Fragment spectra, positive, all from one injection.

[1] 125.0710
83.0609 [1.00] (C4H7N2+ loss of C2H2O)
125.0711 [0.50] (C6H9N2O+ (precursor))
82.0657 [0.28] (C5H8N+ loss of HNCO)
108.0812 [0.25]
83.0564 [0.16]
84.0449 [0.12] (C4H6NO+ loss of C2H3N)
97.0766 [0.11] (C5H9N2+ loss of CO)
84.0644 [0.11]
108.0643 [0.10]
84.0813 [0.10]
84.0602 [0.04]
110.0842 [0.03]
Annotation?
Tentative composition C6H9N2O+. Possibly formed in the source. Confidence 0.64. It comes off at 8.7 min.

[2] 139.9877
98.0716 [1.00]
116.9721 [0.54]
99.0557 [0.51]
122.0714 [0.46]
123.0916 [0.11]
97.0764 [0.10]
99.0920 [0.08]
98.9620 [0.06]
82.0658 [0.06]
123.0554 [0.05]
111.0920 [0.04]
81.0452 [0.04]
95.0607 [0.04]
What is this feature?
Not annotated. It comes off at 8.7 min.

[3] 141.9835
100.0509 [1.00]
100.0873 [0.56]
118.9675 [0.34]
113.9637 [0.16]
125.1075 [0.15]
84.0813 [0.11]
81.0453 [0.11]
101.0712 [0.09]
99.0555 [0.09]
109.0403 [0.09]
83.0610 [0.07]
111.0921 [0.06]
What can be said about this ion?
No annotation. It comes off at 8.7 min.

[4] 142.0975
100.0509 [1.00] (C3H6N3O+ loss of C3H6)
100.0873 [0.72] (C4H10N3+ loss of C2H2O)
118.9676 [0.33]
113.9638 [0.22]
84.0814 [0.20] (C5H10N+ loss of CH2N2O)
125.1074 [0.17]
142.0973 [0.12] (C6H12N3O+ (precursor))
99.0557 [0.10] (C4H7N2O+ loss of C2H5N)
83.0609 [0.10] (C4H7N2+ loss of C2H5NO)
109.0400 [0.09]
101.0713 [0.09] (C4H9N2O+ loss of C2H3N)
81.0453 [0.09] (C4H5N2+ loss of C2H7NO)
111.0917 [0.06]
83.0246 [0.03]
131.9740 [0.03]
Identity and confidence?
Ion C6H12N3O+, likely [M+H]+ of C6H11N3O; structure open. Confidence 0.85. It comes off at 8.7 min.

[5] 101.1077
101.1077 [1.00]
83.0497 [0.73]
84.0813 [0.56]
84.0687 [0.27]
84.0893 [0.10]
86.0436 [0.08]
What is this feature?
Mass differences fit NH3 to 84.0813. Fragments with one fitting formula: 84.0813 C5H10N+. Commonly read as 84.0813 (lysine or pipecolate immonium), though other structures fit. It comes off at 8.7 min.

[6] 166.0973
124.0870 [1.00] (C6H10N3+ loss of C2H2O)
166.0972 [0.42] (C8H12N3O+ (precursor))
125.0710 [0.09] (C6H9N2O+ loss of C2H3N)
115.9644 [0.09]
84.0450 [0.07] (C4H6NO+ loss of C4H6N2)
125.0820 [0.05]
Annotation?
Ion C8H12N3O+, likely [M+H]+ of C8H11N3O; structure open. Confidence 0.87. It comes off at 8.8 min.
Structure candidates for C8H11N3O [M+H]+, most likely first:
- 9% N-(2,5-dimethylpyrimidin-4-yl)acetamide, CC(=O)Nc1nc(C)ncc1C (in silico)
- 4% CC(=O)Nc1cnc(C)nc1C (in silico)
- 4% CC(=O)Nc1nc(C)cnc1C (in silico)
- 83% none of these

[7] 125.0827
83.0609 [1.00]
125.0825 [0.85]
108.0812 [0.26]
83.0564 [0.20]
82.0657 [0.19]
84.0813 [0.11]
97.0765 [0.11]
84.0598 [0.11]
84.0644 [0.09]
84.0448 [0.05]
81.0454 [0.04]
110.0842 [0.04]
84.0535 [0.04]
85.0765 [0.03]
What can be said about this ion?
Fragments with one fitting formula: 108.0812 C7H10N+, 97.0765 C5H9N2+, 84.0813 C5H10N+, 83.0609 C4H7N2+, 82.0657 C5H8N+. Ranked ion formulas (unconfirmed): C5H9N4+ (43% of fragment height). It comes off at 8.8 min.

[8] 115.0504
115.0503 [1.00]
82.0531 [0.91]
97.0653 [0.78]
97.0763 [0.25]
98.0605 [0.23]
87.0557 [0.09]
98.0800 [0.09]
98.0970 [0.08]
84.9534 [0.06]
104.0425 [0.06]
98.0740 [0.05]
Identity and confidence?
Ion C4H7N2O2+, likely [M+H]+ of C4H6N2O2; structure open. It comes off at 8.8 min.

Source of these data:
Species: Streptomyces albus
Instrument: Q Exactive
Study design: Streptomyces albus ATCC 21838 was grown on ISP2 agar and extracted with butanol and methanol to profile its metabolites.
Preparation in this study: Grown on ISP2 agar for 6 days; extracted with butanol or methanol; analysed on a Q Exactive.
Time: 6 days
Medium: ISP2 agar
Strain: ATCC 21838
Project: Streptomyces albus ATCC 21838
